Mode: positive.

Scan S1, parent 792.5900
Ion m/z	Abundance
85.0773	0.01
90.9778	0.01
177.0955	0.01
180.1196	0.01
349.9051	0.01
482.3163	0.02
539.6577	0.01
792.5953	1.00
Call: A weak lead: PC 38:4, C46H84NO8P, [M+H-H2O]+. Retention 7.7 min.

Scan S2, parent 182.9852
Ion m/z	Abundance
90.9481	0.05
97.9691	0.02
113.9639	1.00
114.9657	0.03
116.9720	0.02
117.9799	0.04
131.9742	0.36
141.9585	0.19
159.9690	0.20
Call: Reads as inorganic or metal-containing ion. Retention 7.9 min.

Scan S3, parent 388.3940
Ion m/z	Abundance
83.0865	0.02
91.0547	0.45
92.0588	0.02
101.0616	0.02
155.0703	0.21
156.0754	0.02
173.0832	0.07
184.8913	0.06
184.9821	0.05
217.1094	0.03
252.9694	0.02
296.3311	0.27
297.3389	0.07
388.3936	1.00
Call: Fragments with one fitting formula: 155.0703 C8H11O3+, 91.0547 C7H7+. Often a marker: 91.0547 (benzyl or tropylium); isomers are possible. Retention 7.7 min.

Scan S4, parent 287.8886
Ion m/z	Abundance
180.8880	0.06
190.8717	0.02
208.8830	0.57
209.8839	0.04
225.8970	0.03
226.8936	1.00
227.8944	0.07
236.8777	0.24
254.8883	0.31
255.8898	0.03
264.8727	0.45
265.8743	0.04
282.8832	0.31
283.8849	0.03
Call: Reads as inorganic or metal-containing ion. Retention 7.8 min.

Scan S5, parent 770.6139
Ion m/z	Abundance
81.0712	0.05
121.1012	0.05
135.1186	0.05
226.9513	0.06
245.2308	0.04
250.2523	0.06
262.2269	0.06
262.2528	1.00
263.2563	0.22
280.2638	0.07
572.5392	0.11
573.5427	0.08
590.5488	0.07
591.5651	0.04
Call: [M+H]+ of HexCer 38:2;O3, C44H83NO9. A better scan would help confirm this. Retention 7.6 min.
Annotated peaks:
573.5427: C42H69+
280.2638: C18H34NO+
262.2528: C18H32N+
121.1012: C9H13+

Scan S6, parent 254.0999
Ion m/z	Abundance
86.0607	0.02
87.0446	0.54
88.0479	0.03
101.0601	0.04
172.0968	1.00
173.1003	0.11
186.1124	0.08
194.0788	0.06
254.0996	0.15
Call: [M+Na]+ of C10H17NO5; best candidate, uncertain: 2-[acetyl(2-acetyloxyethyl)amino]ethyl acetate, CC(=O)OCCN(CCOC(C)=O)C(C)=O. Class: Carboxylic acids and derivatives. Retention 7.5 min.
Candidates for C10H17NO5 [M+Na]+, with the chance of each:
65% 2-[acetyl(2-acetyloxyethyl)amino]ethyl acetate, CC(=O)OCCN(CCOC(C)=O)C(C)=O
35% not listed
Annotated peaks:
254.0996: C10H17NNaO5+ (precursor)
194.0788: C8H13NNaO3+
186.1124: C9H16NO3+
172.0968: C8H14NO3+
101.0601: C5H9O2+
87.0446: C4H7O2+

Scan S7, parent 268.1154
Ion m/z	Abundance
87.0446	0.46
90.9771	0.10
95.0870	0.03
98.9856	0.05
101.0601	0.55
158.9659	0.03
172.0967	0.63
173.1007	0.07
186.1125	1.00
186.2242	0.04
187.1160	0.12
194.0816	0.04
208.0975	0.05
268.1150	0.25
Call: Ion C11H19NNaO5+, likely [M+Na]+ of C11H19NO5; structure open. Class: Carboxylic acids and derivatives. This ion alone may not settle the call. Retention 7.6 min.
Annotated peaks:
268.1150: C11H19NNaO5+ (precursor)
208.0975: C11H14NO3+
194.0816: C10H12NO3+
186.1125: C9H16NO3+
172.0967: C8H14NO3+
101.0601: C5H9O2+
87.0446: C4H7O2+

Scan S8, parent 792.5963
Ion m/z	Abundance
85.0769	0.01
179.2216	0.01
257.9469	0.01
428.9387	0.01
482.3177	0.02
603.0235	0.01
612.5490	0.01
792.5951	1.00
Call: Tentative composition C44H83NNaO9+. A better scan would help confirm this. Retention 7.6 min.

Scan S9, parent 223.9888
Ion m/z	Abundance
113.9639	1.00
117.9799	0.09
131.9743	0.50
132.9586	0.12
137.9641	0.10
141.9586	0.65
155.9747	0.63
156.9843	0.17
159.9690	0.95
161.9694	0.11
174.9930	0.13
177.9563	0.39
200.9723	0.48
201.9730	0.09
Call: Reads as inorganic or metal-containing ion. Retention 7.8 min.

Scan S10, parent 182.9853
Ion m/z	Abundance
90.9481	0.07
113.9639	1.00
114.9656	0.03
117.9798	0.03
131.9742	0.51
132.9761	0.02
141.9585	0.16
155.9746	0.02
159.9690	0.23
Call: Reads as inorganic or metal-containing ion. Retention 7.8 min.

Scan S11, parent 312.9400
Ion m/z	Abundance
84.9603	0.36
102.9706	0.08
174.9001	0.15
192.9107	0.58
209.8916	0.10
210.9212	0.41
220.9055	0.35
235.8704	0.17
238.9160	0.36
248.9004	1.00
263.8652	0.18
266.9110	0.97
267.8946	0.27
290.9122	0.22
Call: Reads as inorganic or metal-containing ion. Retention 7.8 min.

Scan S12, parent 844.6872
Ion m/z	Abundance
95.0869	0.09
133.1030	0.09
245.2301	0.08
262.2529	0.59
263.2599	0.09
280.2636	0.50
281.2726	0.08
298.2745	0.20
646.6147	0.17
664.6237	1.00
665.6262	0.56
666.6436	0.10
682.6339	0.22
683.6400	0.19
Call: A weak lead: HexCer 42:1;O4, C48H93NO10, [M+H]+. Retention 7.5 min.
Annotated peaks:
682.6339: C42H84NO5+
666.6436: C42H84NO4+
665.6262: C46H81O2+
664.6237: C42H82NO4+
646.6147: C42H80NO3+
298.2745: C18H36NO2+
280.2636: C18H34NO+
262.2529: C18H32N+

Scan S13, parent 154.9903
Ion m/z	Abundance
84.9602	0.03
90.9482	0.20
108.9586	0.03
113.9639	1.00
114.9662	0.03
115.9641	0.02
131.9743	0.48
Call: Reads as inorganic or metal-containing ion. Retention 7.8 min.

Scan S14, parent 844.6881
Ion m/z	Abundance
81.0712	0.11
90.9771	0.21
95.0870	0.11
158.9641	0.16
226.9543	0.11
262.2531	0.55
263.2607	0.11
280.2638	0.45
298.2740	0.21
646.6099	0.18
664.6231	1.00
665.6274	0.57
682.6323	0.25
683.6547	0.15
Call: A weak lead: HexCer 42:1;O4, C48H93NO10, [M+H]+. Retention 7.6 min.
Annotated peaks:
683.6547: C43H87O5+
665.6274: C46H81O2+
664.6231: C42H82NO4+
298.2740: C18H36NO2+
280.2638: C18H34NO+
262.2531: C18H32N+

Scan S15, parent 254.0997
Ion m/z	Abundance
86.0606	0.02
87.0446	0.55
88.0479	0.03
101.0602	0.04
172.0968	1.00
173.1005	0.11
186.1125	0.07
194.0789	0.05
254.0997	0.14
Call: [M+Na]+ of C10H17NO5; best candidate, uncertain: 2-[acetyl(2-acetyloxyethyl)amino]ethyl acetate, CC(=O)OCCN(CCOC(C)=O)C(C)=O. Class: Carboxylic acids and derivatives. Retention 7.7 min.
Candidates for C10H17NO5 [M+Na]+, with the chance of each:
65% 2-[acetyl(2-acetyloxyethyl)amino]ethyl acetate, CC(=O)OCCN(CCOC(C)=O)C(C)=O
35% not listed
Annotated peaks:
254.0997: C10H17NNaO5+ (precursor)
194.0789: C8H13NNaO3+
186.1125: C9H16NO3+
172.0968: C8H14NO3+
101.0602: C5H9O2+
87.0446: C4H7O2+

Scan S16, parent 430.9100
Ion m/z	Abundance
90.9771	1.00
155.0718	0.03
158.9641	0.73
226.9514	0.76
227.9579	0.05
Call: Reads as inorganic or metal-containing ion. Retention 7.5 min.

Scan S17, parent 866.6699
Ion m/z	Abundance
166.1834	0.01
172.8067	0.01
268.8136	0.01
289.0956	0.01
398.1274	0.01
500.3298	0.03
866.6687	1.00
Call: Tentative composition C48H93NNaO10+. A better scan would help confirm this. Retention 7.5 min.

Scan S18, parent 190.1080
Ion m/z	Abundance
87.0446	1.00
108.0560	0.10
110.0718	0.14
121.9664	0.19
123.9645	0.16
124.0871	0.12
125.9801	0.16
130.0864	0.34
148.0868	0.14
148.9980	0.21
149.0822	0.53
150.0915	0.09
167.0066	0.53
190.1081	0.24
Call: Composition C8H16NO4+; not identified further. Class: Carboxylic acids and derivatives. A better scan would help confirm this. Retention 7.7 min.
Annotated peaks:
190.1081: C8H16NO4+ (precursor)
149.0822: C6H13O4+
130.0864: C6H12NO2+
87.0446: C4H7O2+

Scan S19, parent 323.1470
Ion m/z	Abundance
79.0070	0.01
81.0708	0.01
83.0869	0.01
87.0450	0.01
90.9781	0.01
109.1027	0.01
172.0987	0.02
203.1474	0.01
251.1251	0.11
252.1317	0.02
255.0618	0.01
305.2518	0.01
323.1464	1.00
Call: Tentative composition C15H24NaO6+. A better scan would help confirm this. Retention 7.5 min.

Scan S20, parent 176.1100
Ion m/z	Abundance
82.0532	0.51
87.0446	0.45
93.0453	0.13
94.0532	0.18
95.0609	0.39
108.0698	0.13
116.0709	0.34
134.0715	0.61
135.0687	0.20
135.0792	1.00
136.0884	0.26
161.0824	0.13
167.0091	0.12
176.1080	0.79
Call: No annotation. Retention 7.5 min.

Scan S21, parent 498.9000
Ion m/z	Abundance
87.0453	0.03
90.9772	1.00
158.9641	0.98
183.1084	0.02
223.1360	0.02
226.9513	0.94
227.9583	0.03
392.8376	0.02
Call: Likely salt cluster ion: C7H3O10F6Na6+. Retention 7.7 min.

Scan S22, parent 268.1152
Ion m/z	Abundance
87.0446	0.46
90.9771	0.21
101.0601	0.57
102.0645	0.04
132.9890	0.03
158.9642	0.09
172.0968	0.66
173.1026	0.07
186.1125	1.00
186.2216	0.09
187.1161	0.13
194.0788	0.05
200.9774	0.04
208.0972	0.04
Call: Ion C11H19NNaO5+, likely [M+Na]+ of C11H19NO5; structure open. This ion alone may not settle the call. Retention 7.7 min.
Annotated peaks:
208.0972: C11H14NO3+
194.0788: C8H13NNaO3+
186.1125: C9H16NO3+
172.0968: C8H14NO3+
101.0601: C5H9O2+
87.0446: C4H7O2+

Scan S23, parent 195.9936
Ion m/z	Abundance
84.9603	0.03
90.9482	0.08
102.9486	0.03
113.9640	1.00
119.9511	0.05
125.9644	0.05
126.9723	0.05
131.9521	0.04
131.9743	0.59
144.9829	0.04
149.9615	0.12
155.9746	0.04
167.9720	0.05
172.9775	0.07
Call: Reads as inorganic or metal-containing ion. Retention 7.8 min.

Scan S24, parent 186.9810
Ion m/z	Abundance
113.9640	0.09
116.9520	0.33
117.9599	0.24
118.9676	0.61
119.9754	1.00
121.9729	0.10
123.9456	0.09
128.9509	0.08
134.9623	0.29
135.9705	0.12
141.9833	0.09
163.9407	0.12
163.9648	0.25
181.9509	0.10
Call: Reads as inorganic or metal-containing ion. Retention 7.9 min.

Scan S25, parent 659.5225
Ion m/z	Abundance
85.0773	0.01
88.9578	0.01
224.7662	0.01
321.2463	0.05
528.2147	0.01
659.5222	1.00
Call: Composition C39H72NaO6+; not identified further. This ion alone may not settle the call. Retention 7.7 min.

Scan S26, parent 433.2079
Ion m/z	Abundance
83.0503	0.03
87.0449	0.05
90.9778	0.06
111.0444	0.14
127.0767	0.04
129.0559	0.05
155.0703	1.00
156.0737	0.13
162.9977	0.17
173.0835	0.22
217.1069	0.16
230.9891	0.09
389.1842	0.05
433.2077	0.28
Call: Fragments with one fitting formula: 155.0703 C8H11O3+, 111.0444 C6H7O2+. Retention 7.6 min.

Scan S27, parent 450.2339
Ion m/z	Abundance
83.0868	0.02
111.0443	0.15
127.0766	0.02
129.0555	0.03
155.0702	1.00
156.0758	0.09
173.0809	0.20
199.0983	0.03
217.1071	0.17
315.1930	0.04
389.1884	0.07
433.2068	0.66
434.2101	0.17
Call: Likely 1,4,7,14,17,20-hexaoxacyclohexacosane-8,13,21,26-tetrone, O=C1CCCCC(=O)OCCOCCOC(=O)CCCCC(=O)OCCOCCO1 (C20H32O10, [M+NH4]+). Class: Carboxylic acids and derivatives. Retention 7.6 min.
Candidates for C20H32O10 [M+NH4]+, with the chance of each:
73% 1,4,7,14,17,20-hexaoxacyclohexacosane-8,13,21,26-tetrone, O=C1CCCCC(=O)OCCOCCOC(=O)CCCCC(=O)OCCOCCO1
27% not listed
Annotated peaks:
433.2068: C20H33O10+
217.1071: C10H17O5+
173.0809: C8H13O4+
155.0702: C8H11O3+
111.0443: C6H7O2+

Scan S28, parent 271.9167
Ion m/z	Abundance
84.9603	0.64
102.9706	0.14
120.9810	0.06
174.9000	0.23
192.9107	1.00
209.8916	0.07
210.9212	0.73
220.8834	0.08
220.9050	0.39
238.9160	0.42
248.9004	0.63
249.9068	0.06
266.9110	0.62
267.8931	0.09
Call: Reads as inorganic or metal-containing ion. Retention 7.8 min.

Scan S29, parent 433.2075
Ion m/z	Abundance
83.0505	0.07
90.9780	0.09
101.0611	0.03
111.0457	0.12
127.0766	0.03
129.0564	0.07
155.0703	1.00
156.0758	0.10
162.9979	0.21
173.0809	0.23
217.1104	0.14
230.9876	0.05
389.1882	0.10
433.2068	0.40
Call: Tentative composition C20H33O10+. This ion alone may not settle the call. Retention 7.5 min.
Annotated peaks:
433.2068: C20H33O10+ (precursor)
173.0809: C8H13O4+
155.0703: C8H11O3+

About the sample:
Organism: Zea mays
Mass spectrometer: Q-Exactive
Method: Q-Exactive LC-MS/MS
Project: 3D-Maize I
Tags: Maize, Metabolomics, LC-MS/MS
Repository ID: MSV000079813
